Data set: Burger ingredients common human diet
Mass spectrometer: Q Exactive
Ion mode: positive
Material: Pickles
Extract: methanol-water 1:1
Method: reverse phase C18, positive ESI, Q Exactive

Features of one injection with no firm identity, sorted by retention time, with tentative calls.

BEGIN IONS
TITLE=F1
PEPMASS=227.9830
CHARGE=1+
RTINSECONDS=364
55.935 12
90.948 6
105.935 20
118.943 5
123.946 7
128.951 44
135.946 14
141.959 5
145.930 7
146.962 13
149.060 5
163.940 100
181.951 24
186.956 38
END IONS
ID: Likely inorganic or metal-containing ion. Confidence 0.80.

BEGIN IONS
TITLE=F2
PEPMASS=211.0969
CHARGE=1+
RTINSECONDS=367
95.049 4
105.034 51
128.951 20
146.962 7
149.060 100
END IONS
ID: [M+H]+ of C11H14O4, probably 2-(2-Hydroxyethoxy)ethyl benzoate, O=C(OCCOCCO)c1ccccc1. Likely class: Benzene and substituted derivatives. Confidence 0.74.
Candidates for C11H14O4 [M+H]+, with the chance of each: 2-(2-Hydroxyethoxy)ethyl benzoate, O=C(OCCOCCO)c1ccccc1 0.74; none of these 0.26
Assigned peaks: 149.060 C9H9O2+ (piece *CCOC(=O)c1ccccc1); 105.034 C7H5O+ benzoyl

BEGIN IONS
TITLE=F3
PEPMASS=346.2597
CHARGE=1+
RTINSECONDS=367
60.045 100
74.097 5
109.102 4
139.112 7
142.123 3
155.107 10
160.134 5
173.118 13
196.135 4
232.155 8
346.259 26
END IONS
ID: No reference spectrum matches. Tentative formulas, best first: C18H36NO5+, score 0.64. If C18H36NO5+: fragment formulas: 232.155 C11H22NO4+, 173.118 C9H17O3+, 160.134 C8H18NO2+, 155.107 C9H15O2+, 139.112 C9H15O+, 74.097 C4H12N+, 60.045 C2H6NO+.

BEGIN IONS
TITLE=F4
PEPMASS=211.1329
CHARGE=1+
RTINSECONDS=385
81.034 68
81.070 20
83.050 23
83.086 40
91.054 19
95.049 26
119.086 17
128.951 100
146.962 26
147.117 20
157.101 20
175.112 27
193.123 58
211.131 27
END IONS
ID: Ion C12H19O3+, likely [M+H]+ of C12H18O3; structure open. Confidence 0.93.
Candidates for C12H18O3 [M+H]+, with the chance of each: 2-furan-octanoic acid, O=C(O)CCCCCCCc1ccco1 0.29; none of these 0.71
Assigned peaks: 211.131 C12H19O3+ (precursor); 193.123 C12H17O2+ (H2O lost); 175.112 C12H15O+ (2 H2O lost); 157.101 C12H13+ (3 H2O lost); 147.117 C11H15+ (CH2O2 + H2O lost); 119.086 C9H11+ (C3H8O3 lost); 95.049 C6H7O+ (C6H12O2 lost); 91.054 C7H7+ (C5H12O3 lost); 83.086 C6H11+ (C6H8O3 lost); 83.050 C5H7O+ (C7H12O2 lost); 81.070 C6H9+ (C6H10O3 lost); 81.034 C5H5O+ (C7H14O2 lost)

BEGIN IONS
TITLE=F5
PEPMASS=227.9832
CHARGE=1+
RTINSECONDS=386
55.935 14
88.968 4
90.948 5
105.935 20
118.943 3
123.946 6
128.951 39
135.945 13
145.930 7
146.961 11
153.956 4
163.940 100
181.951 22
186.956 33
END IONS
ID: Likely inorganic or metal-containing ion. Confidence 0.80.

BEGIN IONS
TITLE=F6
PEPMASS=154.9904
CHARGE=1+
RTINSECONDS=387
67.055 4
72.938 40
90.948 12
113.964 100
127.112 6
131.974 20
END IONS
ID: Likely inorganic or metal-containing ion. Confidence 0.80.

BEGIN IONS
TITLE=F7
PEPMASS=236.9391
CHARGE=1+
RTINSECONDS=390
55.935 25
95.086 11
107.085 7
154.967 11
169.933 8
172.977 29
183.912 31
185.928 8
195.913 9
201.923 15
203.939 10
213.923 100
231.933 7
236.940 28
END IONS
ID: Likely inorganic or metal-containing ion. Confidence 0.80.

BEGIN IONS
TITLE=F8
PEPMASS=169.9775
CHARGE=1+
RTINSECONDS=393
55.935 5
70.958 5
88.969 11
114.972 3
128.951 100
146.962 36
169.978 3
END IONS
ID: Likely inorganic or metal-containing ion. Confidence 0.80.

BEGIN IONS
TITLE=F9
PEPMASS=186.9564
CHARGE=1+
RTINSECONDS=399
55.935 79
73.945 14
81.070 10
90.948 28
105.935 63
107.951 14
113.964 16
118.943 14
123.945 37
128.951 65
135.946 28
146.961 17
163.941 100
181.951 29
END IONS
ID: Likely inorganic or metal-containing ion. Confidence 0.80.

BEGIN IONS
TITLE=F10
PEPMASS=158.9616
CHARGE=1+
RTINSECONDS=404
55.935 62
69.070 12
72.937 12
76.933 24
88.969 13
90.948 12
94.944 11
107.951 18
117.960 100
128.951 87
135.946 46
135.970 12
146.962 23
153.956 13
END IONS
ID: Likely inorganic or metal-containing ion. Confidence 0.80.

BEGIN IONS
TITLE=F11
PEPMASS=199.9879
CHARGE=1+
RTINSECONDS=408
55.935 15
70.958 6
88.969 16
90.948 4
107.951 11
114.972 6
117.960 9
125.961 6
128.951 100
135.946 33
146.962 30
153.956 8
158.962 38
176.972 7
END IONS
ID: Likely inorganic or metal-containing ion. Confidence 0.80.

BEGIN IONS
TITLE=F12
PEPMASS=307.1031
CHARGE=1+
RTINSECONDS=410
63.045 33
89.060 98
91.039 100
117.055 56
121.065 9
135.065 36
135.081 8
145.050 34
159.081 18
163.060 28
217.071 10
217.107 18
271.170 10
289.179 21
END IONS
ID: [M+H]+ of C12H18O9; a weak lead is CC(O)C(=O)OC(C)C(=O)OC(C)C(=O)OC(C)C(=O)O or something close to it. Likely class: Carboxylic acids and derivatives. Confidence 0.52.
Candidates for C12H18O9 [M+H]+, with the chance of each: CC(O)C(=O)OC(C)C(=O)OC(C)C(=O)OC(C)C(=O)O 0.39; CC(O)C(=O)OC(C)C(=O)OCCC(=O)OCCC(=O)O 0.05; none of these 0.56
Assigned peaks: 217.107 C10H17O5+ (C2H2O4 lost); 217.071 C9H13O6+ (C3H6O3 lost); 163.060 C6H11O5+ (C6H8O4 lost); 159.081 C11H11O+ (CH8O8 lost); 145.050 C6H9O4+ (C6H10O5 lost); 135.081 C9H11O+ (C3H8O8 lost); 135.065 C5H11O4+ (C7H8O5 lost); 121.065 C8H9O+ (C4H10O8 lost); 117.055 C5H9O3+ (C7H10O6 lost); 91.039 C3H7O3+; 89.060 C4H9O2+; 63.045 C2H7O2+

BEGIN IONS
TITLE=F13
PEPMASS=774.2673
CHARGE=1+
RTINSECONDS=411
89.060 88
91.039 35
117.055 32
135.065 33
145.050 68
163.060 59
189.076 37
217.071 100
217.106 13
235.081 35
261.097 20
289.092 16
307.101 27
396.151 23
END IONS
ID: Tentative composition C30H48NO22+. Likely class: Carboxylic acids and derivatives. Confidence 0.82.
Assigned peaks: 396.151 C15H26NO11+; 289.092 C12H17O8+; 261.097 C11H17O7+; 235.081 C9H15O7+; 217.071 C9H13O6+; 189.076 C8H13O5+; 163.060 C6H11O5+; 145.050 C6H9O4+; 135.065 C5H11O4+; 117.055 C5H9O3+; 91.039 C3H7O3+; 89.060 C4H9O2+

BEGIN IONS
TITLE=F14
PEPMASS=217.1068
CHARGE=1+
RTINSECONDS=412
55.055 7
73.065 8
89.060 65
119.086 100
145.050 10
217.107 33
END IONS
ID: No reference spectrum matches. Tentative formulas, best first: C10H17O5+, score 0.56. Top candidate: [M+H]+ of C10H16O5. If C10H17O5+: fragments: 145.050 C6H9O4+, 119.086 C9H11+, 89.060 C4H9O2+, 73.065 C4H9O+, 55.055 C4H7+.

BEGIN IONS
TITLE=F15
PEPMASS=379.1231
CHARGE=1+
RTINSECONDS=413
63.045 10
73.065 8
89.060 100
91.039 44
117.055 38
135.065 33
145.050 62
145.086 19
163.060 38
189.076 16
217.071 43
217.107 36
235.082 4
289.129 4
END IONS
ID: Tentative composition C15H23O11+. Confidence 0.67.
Candidates for C15H22O11 [M+H]+, with the chance of each: CC(O)C(=O)OC(C)C(=O)OC(C)C(=O)OC(C)C(=O)OC(C)C(=O)O 0.52; none of these 0.48
Assigned peaks: 235.082 C9H15O7+ (C6H8O4 lost); 217.107 C10H17O5+ (C5H6O6 lost); 217.071 C9H13O6+ (C6H10O5 lost); 189.076 C8H13O5+ (C7H10O6 lost); 163.060 C6H11O5+; 145.086 C7H13O3+; 145.050 C6H9O4+; 135.065 C5H11O4+; 117.055 C5H9O3+; 91.039 C3H7O3+; 89.060 C4H9O2+; 73.065 C4H9O+; 63.045 C2H7O2+

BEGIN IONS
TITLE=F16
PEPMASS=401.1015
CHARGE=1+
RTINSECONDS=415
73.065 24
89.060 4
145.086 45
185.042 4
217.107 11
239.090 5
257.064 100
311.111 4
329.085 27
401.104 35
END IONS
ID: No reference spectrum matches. No formula scored well. Small ions: 145.086 C7H13O3+, 73.065 C4H9O+.

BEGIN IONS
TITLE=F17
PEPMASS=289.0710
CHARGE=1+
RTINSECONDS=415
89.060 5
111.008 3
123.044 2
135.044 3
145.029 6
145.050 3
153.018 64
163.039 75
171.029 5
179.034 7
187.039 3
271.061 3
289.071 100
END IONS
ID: [M+H]+ of C15H12O6; probably Eriodictyol, O=C1CC(c2ccc(O)c(O)c2)Oc2cc(O)cc(O)c21 or a near isomer. Likely class: Linear 1,3-diarylpropanoids. Confidence 0.89.
Candidates for C15H12O6 [M+H]+, with the chance of each: Eriodictyol, O=C1CC(c2ccc(O)c(O)c2)Oc2cc(O)cc(O)c21 0.47; 2',3,4,4',6'-pentahydroxychalcone, O=C(C=Cc1ccc(O)c(O)c1)c1c(O)cc(O)cc1O 0.22; none of these 0.31
Assigned peaks: 289.071 C15H13O6+ (precursor); 271.061 C15H11O5+ (H2O lost); 187.039 C11H7O3+ (C4H6O3 lost); 179.034 C9H7O4+ (C6H6O2 lost); 171.029 C7H7O5+ (C8H6O lost); 163.039 C9H7O3+ (C6H6O3 lost); 153.018 C7H5O4+ (C8H8O2 lost); 145.029 C9H5O2+ (C6H8O4 lost); 135.044 C8H7O2+ (C7H6O4 lost); 111.008 C5H3O3+ (C10H10O3 lost)

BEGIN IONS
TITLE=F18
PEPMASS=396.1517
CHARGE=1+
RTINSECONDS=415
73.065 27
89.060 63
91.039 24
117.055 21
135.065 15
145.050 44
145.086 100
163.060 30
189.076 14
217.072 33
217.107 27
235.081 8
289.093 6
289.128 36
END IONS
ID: Ion C15H26NO11+, likely [M+NH4]+ of C15H22O11; structure open. This scan alone may not settle the call. Confidence 0.72.
Candidates for C15H22O11 [M+NH4]+, with the chance of each: CC(O)C(=O)OC(C)C(=O)OC(C)C(=O)OC(C)C(=O)OC(C)C(=O)O 0.45; none of these 0.55
Assigned peaks: 289.128 C13H21O7+ (C2H5NO4 lost); 289.093 C12H17O8+ (C3H9NO3 lost); 235.081 C9H15O7+ (C6H11NO4 lost); 217.107 C10H17O5+ (C5H9NO6 lost); 217.072 C9H13O6+ (C6H13NO5 lost); 189.076 C8H13O5+; 163.060 C6H11O5+; 145.086 C7H13O3+; 145.050 C6H9O4+; 135.065 C5H11O4+; 117.055 C5H9O3+; 91.039 C3H7O3+; 89.060 C4H9O2+; 73.065 C4H9O+

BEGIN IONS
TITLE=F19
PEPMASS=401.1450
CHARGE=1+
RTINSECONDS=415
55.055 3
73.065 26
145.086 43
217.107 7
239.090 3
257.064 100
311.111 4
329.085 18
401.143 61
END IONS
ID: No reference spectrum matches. No formula scored well. Small ions: 145.086 C7H13O3+, 73.065 C4H9O+.

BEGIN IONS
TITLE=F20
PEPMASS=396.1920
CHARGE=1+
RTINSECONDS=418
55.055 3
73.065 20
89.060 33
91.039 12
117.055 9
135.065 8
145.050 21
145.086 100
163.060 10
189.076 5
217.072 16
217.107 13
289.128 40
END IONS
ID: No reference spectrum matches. No formula scored well. Small ions: 145.086 C7H13O3+, 135.065 C5H11O4+, 117.055 C5H9O3+, 91.039 C3H7O3+, 89.060 C4H9O2+, 73.065 C4H9O+. Possible markers: 89.060 (polyethylene glycol unit).

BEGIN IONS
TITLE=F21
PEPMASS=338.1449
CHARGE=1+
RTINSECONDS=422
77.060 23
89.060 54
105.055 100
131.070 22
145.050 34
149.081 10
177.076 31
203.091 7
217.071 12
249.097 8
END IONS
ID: Ion C13H24NO9+, likely [M+NH4]+ of C13H20O9; structure open. Confidence 0.72.
Candidates for C13H20O9 [M+NH4]+, with the chance of each: COC(C)C(=O)OC(C)C(=O)OC(C)C(=O)OC(C)C(=O)O 0.18; COC(=O)C(C)OC(=O)C(C)OC(=O)C(C)OC(=O)C(C)O (in silico) 0.13; none of these 0.69
Assigned peaks: 249.097 C10H17O7+ (C3H7NO2 lost); 217.071 C9H13O6+ (C4H11NO3 lost); 203.091 C9H15O5+ (C4H9NO4 lost); 177.076 C7H13O5+ (C6H11NO4 lost); 149.081 C6H13O4+ (C7H11NO5 lost); 145.050 C6H9O4+ (C7H15NO5 lost); 131.070 C6H11O3+; 105.055 C4H9O3+; 89.060 C4H9O2+; 77.060 C3H9O2+

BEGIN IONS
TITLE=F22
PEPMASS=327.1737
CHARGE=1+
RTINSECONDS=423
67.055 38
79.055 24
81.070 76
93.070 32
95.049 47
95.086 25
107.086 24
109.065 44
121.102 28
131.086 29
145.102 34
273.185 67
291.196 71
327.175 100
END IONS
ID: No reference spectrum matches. No formula scored well. Mass differences fit HCl to 291.196. Small ions: 145.102 C11H13+, 131.086 C10H11+, 109.065 C7H9O+, 107.086 C8H11+, 95.086 C7H11+, 95.049 C6H7O+, 93.070 C7H9+, 81.070 C6H9+, 79.055 C6H7+, 67.055 C5H7+.

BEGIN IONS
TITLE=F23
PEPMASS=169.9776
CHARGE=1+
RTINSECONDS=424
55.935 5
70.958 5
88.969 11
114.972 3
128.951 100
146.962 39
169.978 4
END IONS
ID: Likely inorganic or metal-containing ion. Confidence 0.80.

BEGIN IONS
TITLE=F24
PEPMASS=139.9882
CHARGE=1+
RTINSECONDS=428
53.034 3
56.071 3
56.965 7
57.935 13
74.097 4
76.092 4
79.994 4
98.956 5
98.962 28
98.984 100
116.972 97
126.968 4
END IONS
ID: Likely inorganic or metal-containing ion. Confidence 0.80.

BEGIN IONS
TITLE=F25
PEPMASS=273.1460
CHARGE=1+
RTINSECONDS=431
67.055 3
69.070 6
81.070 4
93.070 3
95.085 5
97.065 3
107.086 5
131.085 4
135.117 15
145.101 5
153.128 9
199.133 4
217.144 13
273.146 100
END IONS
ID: Tentative composition C15H22NaO3+. Another ion of the same compound would help confirm this. Confidence 0.66.
Assigned peaks: 273.146 C15H22NaO3+ (precursor); 199.133 C11H19O3+ (C4H3Na lost); 153.128 C10H17O+ (C5H5NaO2 lost); 145.101 C11H13+ (C4H9NaO3 lost); 135.117 C10H15+ (C5H7NaO3 lost); 131.085 C10H11+ (C5H11NaO3 lost); 107.086 C8H11+ (C7H11NaO3 lost); 97.065 C6H9O+ (C9H13NaO2 lost); 95.085 C7H11+ (C8H11NaO3 lost); 93.070 C7H9+ (C8H13NaO3 lost); 81.070 C6H9+ (C9H13NaO3 lost); 69.070 C5H9+; 67.055 C5H7+

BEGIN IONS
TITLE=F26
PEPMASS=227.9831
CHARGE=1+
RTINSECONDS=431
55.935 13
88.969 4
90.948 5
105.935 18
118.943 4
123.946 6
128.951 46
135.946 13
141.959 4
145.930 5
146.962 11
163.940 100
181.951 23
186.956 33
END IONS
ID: Likely inorganic or metal-containing ion. Confidence 0.80.

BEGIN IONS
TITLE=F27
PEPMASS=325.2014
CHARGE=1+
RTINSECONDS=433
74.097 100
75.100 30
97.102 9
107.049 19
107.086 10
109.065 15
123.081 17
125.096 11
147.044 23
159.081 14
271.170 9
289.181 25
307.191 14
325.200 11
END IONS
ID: Ion formula C18H29O5+; adduct and structure open. Confidence 0.97.
Assigned peaks: 325.200 C18H29O5+ (precursor); 307.191 C18H27O4+ (H2O lost); 289.181 C18H25O3+ (2 H2O lost); 271.170 C18H23O2+ (3 H2O lost); 159.081 C11H11O+ (C7H18O4 lost); 147.044 C9H7O2+ (C9H22O3 lost); 125.096 C8H13O+; 123.081 C8H11O+; 109.065 C7H9O+; 107.086 C8H11+; 107.049 C7H7O+; 97.102 C7H13+

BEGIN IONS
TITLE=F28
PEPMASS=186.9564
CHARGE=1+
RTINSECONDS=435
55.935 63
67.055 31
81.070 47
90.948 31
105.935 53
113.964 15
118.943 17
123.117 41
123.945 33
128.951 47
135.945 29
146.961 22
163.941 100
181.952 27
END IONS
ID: Likely inorganic or metal-containing ion. Confidence 0.80.

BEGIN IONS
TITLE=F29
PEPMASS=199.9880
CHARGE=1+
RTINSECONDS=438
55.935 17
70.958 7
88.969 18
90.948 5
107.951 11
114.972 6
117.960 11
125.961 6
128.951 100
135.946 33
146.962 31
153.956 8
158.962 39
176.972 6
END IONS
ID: Likely inorganic or metal-containing ion. Confidence 0.80.
